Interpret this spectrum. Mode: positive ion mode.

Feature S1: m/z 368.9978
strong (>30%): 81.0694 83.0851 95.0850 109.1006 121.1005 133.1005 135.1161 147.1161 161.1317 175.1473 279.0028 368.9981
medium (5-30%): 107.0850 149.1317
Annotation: By mass alone: 161.1317 C12H17+, 149.1317 C11H17+, 147.1161 C11H15+, 135.1161 C10H15+, 133.1005 C10H13+, 121.1005 C9H13+, 109.1006 C8H13+, 107.0850 C8H11+, 95.0850 C7H11+, 83.0851 C6H11+, 81.0694 C6H9+. Retention time: 1.2 min.

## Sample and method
Organism: Homo sapiens
Instrument: Orbitrap Fusion Lumos
Method: C18 HSS T3, positive mode
Material: plasma (NIST RM 8231 suite)
Extract: cold ethanol protein precipitation
Group: suite 3 material A
Study: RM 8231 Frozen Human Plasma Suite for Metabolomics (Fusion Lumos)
